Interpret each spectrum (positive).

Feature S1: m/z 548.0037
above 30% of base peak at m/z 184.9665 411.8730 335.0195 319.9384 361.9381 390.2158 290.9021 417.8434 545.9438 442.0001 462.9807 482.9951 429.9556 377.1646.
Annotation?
Likely inorganic or metal-containing ion. Eluted at 12.6 min.

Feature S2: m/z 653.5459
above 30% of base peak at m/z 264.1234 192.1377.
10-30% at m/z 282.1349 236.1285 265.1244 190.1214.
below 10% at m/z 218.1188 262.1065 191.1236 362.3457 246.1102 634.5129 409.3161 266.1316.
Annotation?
Ion formula probably C38H73N2O6+. This ion alone may not settle the call. Eluted at 10.5 min.
Annotated peaks: 264.1234 C14H18NO4+ | 262.1065 C14H16NO4+ | 236.1285 C13H18NO3+ | 192.1377 C12H18NO+

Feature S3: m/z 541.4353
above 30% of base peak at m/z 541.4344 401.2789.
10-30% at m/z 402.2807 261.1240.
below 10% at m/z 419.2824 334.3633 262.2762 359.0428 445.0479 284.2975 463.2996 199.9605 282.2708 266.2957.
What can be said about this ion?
Ion formula probably C30H63NaO4P+. A better scan would help confirm this. Eluted at 11.1 min.
Annotated peaks: 541.4344 C30H63NaO4P+ precursor | 401.2789 C20H43NaO4P+

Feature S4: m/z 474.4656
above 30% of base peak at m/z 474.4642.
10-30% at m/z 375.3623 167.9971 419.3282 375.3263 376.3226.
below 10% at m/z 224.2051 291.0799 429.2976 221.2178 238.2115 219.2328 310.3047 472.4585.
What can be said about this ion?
Ion formula probably C32H60NO+. A better scan would help confirm this. Eluted at 11.0 min.

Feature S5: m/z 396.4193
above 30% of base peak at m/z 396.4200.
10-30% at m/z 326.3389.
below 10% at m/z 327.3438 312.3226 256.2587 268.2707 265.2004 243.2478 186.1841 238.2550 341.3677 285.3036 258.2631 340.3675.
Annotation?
Ion formula probably C26H54NO+. A better scan would help confirm this. Eluted at 10.7 min.

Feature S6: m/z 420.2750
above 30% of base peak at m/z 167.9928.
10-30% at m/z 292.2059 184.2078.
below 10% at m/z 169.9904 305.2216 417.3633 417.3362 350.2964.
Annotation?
Formula candidates: C24H38NO5+ 0.23. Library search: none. Eluted at 11.1 min.

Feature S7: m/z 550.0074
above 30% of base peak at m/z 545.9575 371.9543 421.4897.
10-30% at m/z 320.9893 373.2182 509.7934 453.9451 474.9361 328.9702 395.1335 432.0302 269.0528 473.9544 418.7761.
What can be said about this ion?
Likely inorganic or metal-containing ion. Eluted at 13.1 min.

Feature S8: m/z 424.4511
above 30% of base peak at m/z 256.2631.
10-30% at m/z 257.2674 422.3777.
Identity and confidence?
Likely formula C28H57NO ([M+H]+, ion C28H58NO+). Eluted at 10.7 min.
Possible structures for C28H57NO [M+H]+ (probability): N-dodecylhexadecanamide, CCCCCCCCCCCCCCCC(=O)NCCCCCCCCCCCC, p=21% | other, p=79%
Annotated peaks: 256.2631 C16H34NO+

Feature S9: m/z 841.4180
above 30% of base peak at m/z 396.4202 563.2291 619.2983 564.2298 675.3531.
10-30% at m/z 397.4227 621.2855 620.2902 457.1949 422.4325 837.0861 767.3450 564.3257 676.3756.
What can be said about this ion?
Ion formula probably C49H61O12+. A better scan would help confirm this. Much of the strong signal is not assigned to this ion. Eluted at 10.8 min.

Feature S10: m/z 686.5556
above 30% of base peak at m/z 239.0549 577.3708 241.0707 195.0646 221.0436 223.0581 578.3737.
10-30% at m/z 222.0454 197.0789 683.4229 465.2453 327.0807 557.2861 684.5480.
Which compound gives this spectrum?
Ion formula probably C39H76NO8+. Eluted at 11.1 min.

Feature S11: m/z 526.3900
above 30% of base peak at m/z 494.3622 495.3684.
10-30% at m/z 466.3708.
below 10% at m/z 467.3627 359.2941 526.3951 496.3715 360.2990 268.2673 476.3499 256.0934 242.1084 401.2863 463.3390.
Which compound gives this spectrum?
Ion formula probably C33H52NO4+. Eluted at 10.9 min.
Annotated peaks: 494.3622 C32H48NO3+ | 359.2941 C24H39O2+

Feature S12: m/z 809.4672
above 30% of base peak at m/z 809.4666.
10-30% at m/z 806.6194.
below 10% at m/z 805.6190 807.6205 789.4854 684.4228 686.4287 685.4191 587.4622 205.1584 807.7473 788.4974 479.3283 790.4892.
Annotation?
Ion formula probably C41H70NaO14+. A better scan would help confirm this. Eluted at 11.8 min.

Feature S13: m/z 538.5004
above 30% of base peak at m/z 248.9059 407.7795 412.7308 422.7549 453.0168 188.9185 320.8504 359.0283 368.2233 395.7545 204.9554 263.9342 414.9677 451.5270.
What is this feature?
Likely inorganic or metal-containing ion. Eluted at 12.3 min.

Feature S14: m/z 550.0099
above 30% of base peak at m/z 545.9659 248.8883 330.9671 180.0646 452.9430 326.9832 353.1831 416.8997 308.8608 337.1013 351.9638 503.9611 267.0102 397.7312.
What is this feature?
Likely inorganic or metal-containing ion. Eluted at 13.3 min.

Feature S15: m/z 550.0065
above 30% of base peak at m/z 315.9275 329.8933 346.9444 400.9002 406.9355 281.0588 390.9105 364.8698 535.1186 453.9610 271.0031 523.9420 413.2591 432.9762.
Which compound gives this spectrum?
Likely inorganic or metal-containing ion. Eluted at 12.9 min.

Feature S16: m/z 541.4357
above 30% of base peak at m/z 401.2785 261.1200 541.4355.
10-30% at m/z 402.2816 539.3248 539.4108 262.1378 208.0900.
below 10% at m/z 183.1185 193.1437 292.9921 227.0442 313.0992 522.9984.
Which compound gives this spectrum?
Ion formula probably C30H63NaO4P+. Eluted at 11.0 min.

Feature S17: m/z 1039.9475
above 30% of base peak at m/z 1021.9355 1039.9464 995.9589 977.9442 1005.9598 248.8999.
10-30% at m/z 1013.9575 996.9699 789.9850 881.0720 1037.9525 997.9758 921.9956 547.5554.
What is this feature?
Neutral losses: H2O to 1021.9355, H2S to 1005.9598, CO2 to 995.9589. No confident formula. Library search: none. Eluted at 12.3 min.

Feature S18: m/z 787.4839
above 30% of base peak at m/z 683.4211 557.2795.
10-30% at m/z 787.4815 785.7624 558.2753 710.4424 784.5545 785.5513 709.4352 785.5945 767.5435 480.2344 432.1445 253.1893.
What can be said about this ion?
Ion formula probably C41H71O14+. This ion alone may not settle the call. Eluted at 11.9 min.
Annotated peaks: 787.4815 C41H71O14+ precursor | 709.4352 C35H65O14+ | 683.4211 C33H63O14+ | 557.2795 C24H45O14+ | 480.2344 C25H36O9+•

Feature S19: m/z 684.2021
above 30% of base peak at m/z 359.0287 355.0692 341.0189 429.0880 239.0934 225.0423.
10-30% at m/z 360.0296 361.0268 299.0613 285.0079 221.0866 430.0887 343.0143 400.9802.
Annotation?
Likely siloxane background ion. Eluted at 11.8 min.

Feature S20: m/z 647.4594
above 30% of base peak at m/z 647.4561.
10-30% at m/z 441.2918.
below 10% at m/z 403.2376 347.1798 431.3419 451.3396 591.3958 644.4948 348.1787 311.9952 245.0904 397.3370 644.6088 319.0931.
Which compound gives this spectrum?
Composition C42H64O3P+; not identified further. A better scan would help confirm this. Eluted at 10.9 min.

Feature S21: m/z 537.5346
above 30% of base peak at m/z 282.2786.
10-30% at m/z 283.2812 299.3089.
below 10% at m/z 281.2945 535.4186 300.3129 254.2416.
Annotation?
Likely formula C34H68N2O2 ([M+H]+, ion C34H69N2O2+). A better scan would help confirm this. Eluted at 11.4 min.
Possible structures for C34H68N2O2 [M+H]+ (probability): N-[2-(hexadecanoylamino)ethyl]hexadecanamide, CCCCCCCCCCCCCCCC(=O)NCCNC(=O)CCCCCCCCCCCCCCC, p=45% | other, p=55%
Annotated peaks: 282.2786 C18H36NO+ | 281.2945 C18H37N2+

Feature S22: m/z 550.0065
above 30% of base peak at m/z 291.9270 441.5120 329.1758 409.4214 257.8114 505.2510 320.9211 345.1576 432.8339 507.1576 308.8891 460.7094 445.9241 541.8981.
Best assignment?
Likely inorganic or metal-containing ion. Eluted at 12.8 min.

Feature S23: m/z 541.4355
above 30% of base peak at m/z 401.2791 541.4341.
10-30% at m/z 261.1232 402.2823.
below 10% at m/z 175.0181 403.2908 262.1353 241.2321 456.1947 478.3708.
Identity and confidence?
Ion formula probably C30H63NaO4P+. A better scan would help confirm this. Eluted at 11.1 min.
Annotated peaks: 541.4341 C30H63NaO4P+ precursor | 401.2791 C20H43NaO4P+ | 261.1232 C10H23NaO4P+

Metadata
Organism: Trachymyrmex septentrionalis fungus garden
MS platform: maXis
Run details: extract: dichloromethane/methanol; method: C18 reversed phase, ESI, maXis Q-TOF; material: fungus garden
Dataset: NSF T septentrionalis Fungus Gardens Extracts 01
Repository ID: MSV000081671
